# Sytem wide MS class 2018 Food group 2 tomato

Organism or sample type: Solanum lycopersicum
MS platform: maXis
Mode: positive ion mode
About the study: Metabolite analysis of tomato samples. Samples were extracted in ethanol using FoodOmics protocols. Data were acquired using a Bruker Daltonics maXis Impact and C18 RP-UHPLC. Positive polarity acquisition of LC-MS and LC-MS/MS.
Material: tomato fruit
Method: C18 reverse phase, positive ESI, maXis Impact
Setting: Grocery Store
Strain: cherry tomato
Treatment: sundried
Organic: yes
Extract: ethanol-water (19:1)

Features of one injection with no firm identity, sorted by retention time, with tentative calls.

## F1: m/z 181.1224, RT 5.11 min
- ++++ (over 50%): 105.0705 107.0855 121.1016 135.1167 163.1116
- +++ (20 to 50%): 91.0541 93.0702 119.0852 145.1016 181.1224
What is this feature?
Likely Dihydroactinidiolide, CC1(C)CCCC2(C)OC(=O)C=C12 (C11H16O2, [M+H]+). Likely class: Benzofurans.
Annotated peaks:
91.0541 C7H7+ (C4H10O2 lost)
93.0702 C7H9+ (C4H8O2 lost)
105.0705 C8H9+ (C3H8O2 lost)
107.0855 C8H11+ (C3H6O2 lost)
119.0852 C9H11+ (C2H6O2 lost)
121.1016 C9H13+ (C2H4O2 lost)
135.1167 C10H15+ (CH2O2 lost)
145.1016 C11H13+ (2 H2O lost)
163.1116 C11H15O+ (H2O lost)
181.1224 C11H17O2+ precursor
Ranked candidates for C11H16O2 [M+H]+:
0.81 Dihydroactinidiolide, CC1(C)CCCC2(C)OC(=O)C=C12
0.19 none of these

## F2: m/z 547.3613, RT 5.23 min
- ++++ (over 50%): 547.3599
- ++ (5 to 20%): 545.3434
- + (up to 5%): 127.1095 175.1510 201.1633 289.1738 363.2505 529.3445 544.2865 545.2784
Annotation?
Ion formula probably C30H52NaO7+.

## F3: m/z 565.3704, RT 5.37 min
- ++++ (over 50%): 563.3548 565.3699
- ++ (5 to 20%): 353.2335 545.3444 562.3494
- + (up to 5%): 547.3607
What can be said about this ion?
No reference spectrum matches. Formula: undetermined.

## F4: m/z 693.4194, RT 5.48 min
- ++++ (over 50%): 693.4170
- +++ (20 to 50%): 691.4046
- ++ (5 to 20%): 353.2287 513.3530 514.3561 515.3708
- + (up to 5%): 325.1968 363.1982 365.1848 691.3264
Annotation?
Ion formula probably C36H62NaO11+.

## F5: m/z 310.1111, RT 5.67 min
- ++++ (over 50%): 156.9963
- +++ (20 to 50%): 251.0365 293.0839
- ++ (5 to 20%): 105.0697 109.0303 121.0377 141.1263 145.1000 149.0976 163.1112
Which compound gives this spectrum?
[M+NH4]+ of C15H16O4S; best candidate, uncertain: 4-((4-Isopropoxyphenyl)sulfonyl)phenol, CC(C)Oc1ccc(S(=O)(=O)c2ccc(O)cc2)cc1. Another ion of the same compound would help confirm this.
Annotated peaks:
105.0697 C8H9+
156.9963 C6H5O3S+ (C9H15NO lost)
163.1112 C11H15O+ (C4H5NO3S lost)
251.0365 C12H11O4S+ (C3H9N lost)
293.0839 C15H17O4S+ (NH3 lost)

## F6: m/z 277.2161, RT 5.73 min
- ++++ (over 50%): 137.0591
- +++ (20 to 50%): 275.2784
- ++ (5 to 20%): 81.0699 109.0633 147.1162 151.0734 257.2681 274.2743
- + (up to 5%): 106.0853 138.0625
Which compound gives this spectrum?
Likely formula C18H28O2 ([M+H]+, ion C18H29O2+).
Annotated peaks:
81.0699 C6H9+ (C12H20O2 lost)
137.0591 C8H9O2+ (C10H20 lost)
147.1162 C11H15+ (C7H14O2 lost)
Ranked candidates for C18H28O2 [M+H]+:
0.27 2-methyl-5-undecylcyclohexa-2,5-diene-1,4-dione, CCCCCCCCCCCC1=CC(=O)C(C)=CC1=O
0.06 CCCCCCCCCCCC1=CC(=O)C=C(C)C1=O (in silico)
0.67 none of these

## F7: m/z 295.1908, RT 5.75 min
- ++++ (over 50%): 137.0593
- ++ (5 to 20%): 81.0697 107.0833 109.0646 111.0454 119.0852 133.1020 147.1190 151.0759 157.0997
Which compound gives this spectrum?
Ion formula probably C17H27O4+. This spectrum alone may not be enough to confirm it.
Annotated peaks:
81.0697 C6H9+
109.0646 C7H9O+ (C10H18O3 lost)
119.0852 C9H11+ (C8H16O4 lost)
133.1020 C10H13+ (C7H14O4 lost)
137.0593 C8H9O2+ (C9H18O2 lost)
151.0759 C9H11O2+ (C8H16O2 lost)

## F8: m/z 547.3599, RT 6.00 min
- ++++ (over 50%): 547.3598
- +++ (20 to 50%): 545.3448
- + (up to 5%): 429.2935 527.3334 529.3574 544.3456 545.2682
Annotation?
Ion formula probably C30H52NaO7+.

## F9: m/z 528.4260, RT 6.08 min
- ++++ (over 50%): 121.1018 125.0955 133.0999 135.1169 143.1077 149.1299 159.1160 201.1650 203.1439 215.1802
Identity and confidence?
Ion formula probably C30H58NO6+.

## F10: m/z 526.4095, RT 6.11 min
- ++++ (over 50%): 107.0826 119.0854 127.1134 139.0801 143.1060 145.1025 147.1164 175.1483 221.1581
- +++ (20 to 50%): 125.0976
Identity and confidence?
Ion formula probably C30H56NO6+.

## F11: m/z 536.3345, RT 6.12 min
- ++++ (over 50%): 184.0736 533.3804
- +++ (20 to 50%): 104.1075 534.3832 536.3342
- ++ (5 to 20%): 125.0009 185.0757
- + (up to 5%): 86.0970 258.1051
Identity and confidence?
A weak lead: LPC 18:2;O, C26H50NO8P, [M+H]+.
Annotated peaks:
104.1075 C5H14NO+
184.0736 C5H15NO4P+
536.3342 C26H51NO8P+ precursor

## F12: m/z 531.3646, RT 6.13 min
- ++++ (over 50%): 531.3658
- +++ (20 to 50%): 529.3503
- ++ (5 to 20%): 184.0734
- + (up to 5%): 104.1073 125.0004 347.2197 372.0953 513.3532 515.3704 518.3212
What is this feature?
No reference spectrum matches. Formula candidates: C30H52NaO6+, score 0.11. Small ions: 104.1073 C5H14NO+.

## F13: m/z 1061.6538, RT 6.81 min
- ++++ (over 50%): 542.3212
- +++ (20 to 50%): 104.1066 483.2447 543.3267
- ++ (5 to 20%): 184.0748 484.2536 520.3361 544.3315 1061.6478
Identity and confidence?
Ion formula probably C52H100N2NaO14P2+. Some main peaks are unassigned, so the spectrum may be mixed.

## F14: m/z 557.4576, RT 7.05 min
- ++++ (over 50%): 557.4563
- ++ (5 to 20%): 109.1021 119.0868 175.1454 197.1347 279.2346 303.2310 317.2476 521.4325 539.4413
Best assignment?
Ion formula probably C36H61O4+. Another ion of the same compound would help confirm this.

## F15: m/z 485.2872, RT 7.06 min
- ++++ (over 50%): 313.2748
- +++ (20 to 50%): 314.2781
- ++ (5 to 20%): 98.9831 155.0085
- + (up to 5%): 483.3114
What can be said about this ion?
Probably LPG 16:0, C22H45O9P, as [M+H]+.
Annotated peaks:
313.2748 C19H37O3+ (C3H9O6P lost)
